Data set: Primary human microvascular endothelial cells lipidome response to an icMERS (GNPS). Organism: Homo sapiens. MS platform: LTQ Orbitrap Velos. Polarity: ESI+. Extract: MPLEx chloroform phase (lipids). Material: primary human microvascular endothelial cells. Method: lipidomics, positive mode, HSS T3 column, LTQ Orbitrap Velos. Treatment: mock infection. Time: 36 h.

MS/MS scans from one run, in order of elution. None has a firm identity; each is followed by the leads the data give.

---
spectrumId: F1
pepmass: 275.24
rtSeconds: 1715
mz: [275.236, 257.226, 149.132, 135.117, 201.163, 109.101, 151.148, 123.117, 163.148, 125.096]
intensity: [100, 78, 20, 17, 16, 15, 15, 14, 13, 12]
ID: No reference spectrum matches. Formula: undetermined.

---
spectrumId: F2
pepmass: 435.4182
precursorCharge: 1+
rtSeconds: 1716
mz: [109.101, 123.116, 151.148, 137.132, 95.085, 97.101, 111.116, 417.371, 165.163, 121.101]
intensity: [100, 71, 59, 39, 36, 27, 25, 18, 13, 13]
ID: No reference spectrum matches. Formula: undetermined. Fragments with one fitting formula: 165.163 C12H21+, 151.148 C11H19+, 137.132 C10H17+, 123.116 C9H15+, 121.101 C9H13+, 111.116 C8H15+, 109.101 C8H13+, 97.101 C7H13+, 95.085 C7H11+.

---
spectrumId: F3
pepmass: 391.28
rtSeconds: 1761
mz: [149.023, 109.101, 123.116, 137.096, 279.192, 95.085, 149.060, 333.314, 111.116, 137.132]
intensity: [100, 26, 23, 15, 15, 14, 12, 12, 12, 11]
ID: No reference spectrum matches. Formula: undetermined. Fragments with one fitting formula: 137.132 C10H17+, 137.096 C9H13O+, 123.116 C9H15+, 111.116 C8H15+, 109.101 C8H13+, 95.085 C7H11+.

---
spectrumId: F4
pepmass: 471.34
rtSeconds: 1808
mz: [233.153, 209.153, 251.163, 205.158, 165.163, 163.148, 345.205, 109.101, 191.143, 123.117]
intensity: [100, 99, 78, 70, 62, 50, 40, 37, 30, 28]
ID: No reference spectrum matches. Formula: undetermined. Fragments with one fitting formula: 165.163 C12H21+, 163.148 C12H19+, 123.117 C9H15+, 109.101 C8H13+.

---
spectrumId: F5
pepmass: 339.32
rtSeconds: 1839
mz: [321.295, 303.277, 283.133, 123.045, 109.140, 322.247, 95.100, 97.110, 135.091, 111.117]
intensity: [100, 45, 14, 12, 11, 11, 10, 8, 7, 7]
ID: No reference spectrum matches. Formula: undetermined. Fragments with one fitting formula: 135.091 C8H11N2+, 111.117 C8H15+.

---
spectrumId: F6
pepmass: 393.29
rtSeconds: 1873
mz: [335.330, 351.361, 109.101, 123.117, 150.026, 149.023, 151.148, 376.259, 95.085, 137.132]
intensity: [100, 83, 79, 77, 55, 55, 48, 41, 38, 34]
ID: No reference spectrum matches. Formula: undetermined. Fragments with one fitting formula: 151.148 C11H19+, 137.132 C10H17+, 123.117 C9H15+, 109.101 C8H13+, 95.085 C7H11+.

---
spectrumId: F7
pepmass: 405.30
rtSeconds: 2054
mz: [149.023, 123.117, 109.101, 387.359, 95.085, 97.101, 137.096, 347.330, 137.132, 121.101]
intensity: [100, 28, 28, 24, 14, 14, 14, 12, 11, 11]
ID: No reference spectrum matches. Formula: undetermined. Fragments with one fitting formula: 137.132 C10H17+, 137.096 C9H13O+, 123.117 C9H15+, 121.101 C9H13+, 109.101 C8H13+, 97.101 C7H13+, 95.085 C7H11+.

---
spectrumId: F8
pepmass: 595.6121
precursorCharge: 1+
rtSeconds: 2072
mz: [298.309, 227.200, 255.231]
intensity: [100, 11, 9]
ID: The ion at 298.309 would be the monomer if this is a proton-bound dimer. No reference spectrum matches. Formula: undetermined.

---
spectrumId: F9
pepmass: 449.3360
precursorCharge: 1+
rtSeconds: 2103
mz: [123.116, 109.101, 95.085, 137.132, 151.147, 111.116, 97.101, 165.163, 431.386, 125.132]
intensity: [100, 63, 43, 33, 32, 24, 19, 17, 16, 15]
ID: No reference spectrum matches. Formula: undetermined. Fragments with one fitting formula: 165.163 C12H21+, 151.147 C11H19+, 137.132 C10H17+, 125.132 C9H17+, 123.116 C9H15+, 111.116 C8H15+, 109.101 C8H13+, 97.101 C7H13+, 95.085 C7H11+.

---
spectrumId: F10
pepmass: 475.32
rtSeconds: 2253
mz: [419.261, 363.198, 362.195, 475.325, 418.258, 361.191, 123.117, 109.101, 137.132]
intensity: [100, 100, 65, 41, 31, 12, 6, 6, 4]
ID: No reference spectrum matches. Formula: undetermined. Fragments with one fitting formula: 123.117 C9H15+, 109.101 C8H13+.

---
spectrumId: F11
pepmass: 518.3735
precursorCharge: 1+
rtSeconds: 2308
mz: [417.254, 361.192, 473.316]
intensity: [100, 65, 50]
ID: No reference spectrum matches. Formula: undetermined.

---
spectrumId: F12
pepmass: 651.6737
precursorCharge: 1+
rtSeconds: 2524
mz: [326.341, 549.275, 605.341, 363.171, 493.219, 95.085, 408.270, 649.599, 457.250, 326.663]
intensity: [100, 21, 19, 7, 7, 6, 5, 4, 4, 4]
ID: The ion at 326.341 would be the monomer if this is a proton-bound dimer. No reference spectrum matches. Formula: undetermined. Fragments with one fitting formula: 95.085 C7H11+.

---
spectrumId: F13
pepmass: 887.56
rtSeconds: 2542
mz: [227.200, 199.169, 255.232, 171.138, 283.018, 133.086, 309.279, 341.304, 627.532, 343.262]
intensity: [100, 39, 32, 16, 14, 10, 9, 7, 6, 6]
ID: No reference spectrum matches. Formula: undetermined. Fragments with one fitting formula: 171.138 C10H19O2+, 133.086 C6H13O3+.

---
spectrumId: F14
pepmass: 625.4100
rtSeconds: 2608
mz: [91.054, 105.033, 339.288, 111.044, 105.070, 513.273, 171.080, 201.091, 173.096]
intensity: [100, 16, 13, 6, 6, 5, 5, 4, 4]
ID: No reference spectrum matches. Formula: undetermined. Fragments with one fitting formula: 111.044 C6H7O2+, 105.070 C8H9+, 91.054 C7H7+. Often a marker: 91.054 (benzyl or tropylium); isomers are possible.

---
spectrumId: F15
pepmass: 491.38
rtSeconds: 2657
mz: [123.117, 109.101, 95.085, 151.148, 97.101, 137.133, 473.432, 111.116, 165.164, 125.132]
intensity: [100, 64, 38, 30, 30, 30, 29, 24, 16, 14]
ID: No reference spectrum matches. Formula: undetermined. Fragments with one fitting formula: 165.164 C12H21+, 151.148 C11H19+, 137.133 C10H17+, 125.132 C9H17+, 123.117 C9H15+, 111.116 C8H15+, 109.101 C8H13+, 97.101 C7H13+, 95.085 C7H11+.
